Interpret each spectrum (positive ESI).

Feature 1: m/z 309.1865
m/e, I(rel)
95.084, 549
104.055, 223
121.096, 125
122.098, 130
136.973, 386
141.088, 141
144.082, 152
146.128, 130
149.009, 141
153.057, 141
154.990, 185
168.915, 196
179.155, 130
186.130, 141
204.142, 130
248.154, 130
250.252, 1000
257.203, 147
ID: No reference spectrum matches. No confident formula. Low-mass fragments fit 146.128 C6H16N3O+. RT = 10.8 min

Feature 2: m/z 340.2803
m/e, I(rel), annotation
95.084, 169, C7H11+
97.064, 111, C6H9O+
97.100, 129, C7H13+
98.103, 52, 
107.083, 65, 
109.100, 76, C8H13+
111.119, 51, 
114.090, 72, C6H12NO+
121.101, 90, C9H13+
127.113, 52, C8H15O+
129.101, 142, 
132.102, 1000, C6H14NO2+
133.106, 97, 
149.134, 57, 
191.178, 96, C14H23+
220.086, 47, 
255.150, 47, 
340.285, 80, 
ID: Tentatively the lipid FA 14:1 amide of leucine (C20H37NO3, [M+H]+). Confidence 0.58. RT = 11.0 min

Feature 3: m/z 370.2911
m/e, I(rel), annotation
95.084, 439, C7H11+
96.089, 91, 
101.060, 68, C5H9O2+
107.085, 80, C8H11+
108.089, 68, 
109.102, 72, C8H13+
112.005, 67, 
116.070, 80, C5H10NO2+
118.086, 1000, C5H12NO2+
119.086, 109, C9H11+
129.055, 106, C6H9O3+
132.102, 171, C6H14NO2+
135.117, 75, C10H15+
140.037, 72, 
143.117, 122, 
306.275, 80, C20H36NO+ (CH2O2 + H2O lost)
324.326, 65, 
367.321, 67, 
ID: Ion formula probably C21H40NO4+. Confidence 0.86. RT = 11.0 min

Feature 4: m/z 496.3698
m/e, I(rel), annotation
102.067, 186, 
116.070, 110, C5H10NO2+
117.090, 114, C6H13O2+
124.080, 309, 
126.054, 248, C6H8NO2+
133.086, 489, 
144.066, 66, C6H10NO3+
146.093, 123, 
155.098, 57, 
177.110, 137, 
195.114, 138, 
211.143, 273, C11H19N2O2+
222.220, 169, C15H28N+
239.139, 1000, 
240.144, 59, 
240.232, 429, C15H30NO+
353.316, 683, 
354.321, 121, 
ID: Likely Xefoampeptide B, CCCCCCCC1CC(=O)NC(CC(C)C)C(=O)NC(CC(C)C)C(=O)NC(C(C)C)C(=O)O1 or a close isomer (C27H49N3O5, [M+H]+). This scan alone may not settle the call. Confidence 0.76. RT = 11.1 min

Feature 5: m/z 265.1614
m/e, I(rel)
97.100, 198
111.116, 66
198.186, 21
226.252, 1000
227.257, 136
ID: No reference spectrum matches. No confident formula. Low-mass fragments fit 111.116 C8H15+, 97.100 C7H13+. RT = 11.2 min

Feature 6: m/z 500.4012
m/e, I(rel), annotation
97.100, 39, 
102.067, 32, 
116.069, 37, 
126.055, 92, C6H8NO2+
133.086, 41, 
195.113, 90, C10H15N2O2+
211.144, 85, C11H19N2O2+
226.253, 1000, C15H32N+
227.256, 181, 
239.139, 239, 
240.142, 46, 
244.263, 990, C15H34NO+
245.267, 130, 
254.248, 37, 
339.337, 68, C21H43N2O+
357.348, 332, 
358.351, 71, 
482.396, 56, C27H52N3O4+ (H2O lost)
ID: Ion formula probably C27H54N3O5+. Confidence 0.61. RT = 11.3 min

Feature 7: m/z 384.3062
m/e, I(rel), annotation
95.084, 185, C7H11+
97.064, 22, 
109.100, 112, C8H13+
119.085, 39, 
121.101, 26, 
123.116, 41, C9H15+
130.085, 64, C6H12NO2+
132.101, 1000, C6H14NO2+
133.104, 80, 
135.116, 30, 
217.195, 48, 
235.205, 20, 
320.295, 29, 
338.306, 26, 
366.300, 31, 
ID: Ion formula probably C22H42NO4+. Class: Carboxylic acids and derivatives. Confidence 0.89. RT = 11.3 min

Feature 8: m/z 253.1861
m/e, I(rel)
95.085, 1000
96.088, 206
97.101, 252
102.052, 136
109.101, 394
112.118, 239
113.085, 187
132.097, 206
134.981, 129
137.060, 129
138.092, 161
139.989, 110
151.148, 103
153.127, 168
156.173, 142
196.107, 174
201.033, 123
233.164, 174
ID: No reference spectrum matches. No confident formula. Low-mass fragments fit 156.173 C10H22N+, 97.101 C7H13+. RT = 11.5 min

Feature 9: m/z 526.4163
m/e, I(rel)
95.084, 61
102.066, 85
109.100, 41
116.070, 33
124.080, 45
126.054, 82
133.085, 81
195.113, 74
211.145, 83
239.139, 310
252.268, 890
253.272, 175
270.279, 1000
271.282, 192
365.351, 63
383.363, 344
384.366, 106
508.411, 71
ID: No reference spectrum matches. Formula candidates: C29H56N3O5+ (91% of fragment height). RT = 11.6 min

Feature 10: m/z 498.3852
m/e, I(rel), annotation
102.067, 67, 
116.070, 75, C5H10NO2+
124.079, 68, 
126.054, 295, C6H8NO2+
133.085, 88, 
144.065, 81, C6H10NO3+
187.144, 57, C9H19N2O2+
195.113, 158, C10H15N2O2+
211.144, 322, C11H19N2O2+
229.154, 52, C11H21N2O3+
239.139, 1000, 
240.142, 127, 
242.247, 846, C15H32NO+
243.250, 156, 
257.149, 86, C12H21N2O4+
355.332, 781, 
356.334, 178, 
436.354, 57, C25H46N3O3+ (C2H6O2 lost)
ID: Ion formula probably C27H52N3O5+. Confidence 0.60. RT = 11.7 min

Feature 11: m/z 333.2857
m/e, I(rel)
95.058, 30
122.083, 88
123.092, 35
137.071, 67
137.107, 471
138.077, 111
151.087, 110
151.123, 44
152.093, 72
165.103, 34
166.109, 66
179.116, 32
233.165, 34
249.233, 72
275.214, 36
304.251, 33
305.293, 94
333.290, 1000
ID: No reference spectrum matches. Formula candidates: C21H37N2O+ (89% of fragment height). Mass differences fit CO to 305.293. Low-mass fragments fit 123.092 C7H11N2+. RT = 13.6 min

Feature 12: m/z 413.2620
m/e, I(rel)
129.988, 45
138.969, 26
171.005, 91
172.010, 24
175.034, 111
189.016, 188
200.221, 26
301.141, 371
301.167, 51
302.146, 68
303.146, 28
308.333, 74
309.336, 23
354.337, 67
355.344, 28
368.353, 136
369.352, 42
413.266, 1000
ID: Tentatively Diisooctyl phthalate, CC(C)CCCCCOC(=O)c1ccccc1C(=O)OCCCCCC(C)C or a related isomer (C24H38O4, [M+Na]+). RT = 14.5 min

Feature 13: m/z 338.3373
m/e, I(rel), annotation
95.084, 357, C7H11+
97.063, 364, C6H9O+
97.100, 1000, C7H13+
100.075, 435, C5H10NO+
107.085, 421, C8H11+
109.100, 335, C8H13+
111.080, 151, C7H11O+
111.116, 474, C8H15+
114.090, 511, C6H12NO+
121.101, 567, C9H13+
125.094, 249, C8H13O+
125.131, 143, C9H17+
128.107, 218, C7H14NO+
135.116, 196, C10H15+
139.111, 299, C9H15O+
142.122, 144, C8H16NO+
149.131, 152, C11H17+
338.341, 339, C22H44NO+ precursor
ID: Tentatively the lipid FA 22:1 amide (C22H43NO, [M+H]+). Confidence 0.50. RT = 14.5 min

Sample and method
Sample origin: Photorhabdus or Xenorhabdus
Acquired on: impact
Preparation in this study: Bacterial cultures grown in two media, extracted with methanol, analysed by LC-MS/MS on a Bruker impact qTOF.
Extract: methanol
Method: Bruker impact qTOF LC-MS/MS
Material: bacterial culture extract
Project: PhotoXeno Thai screen
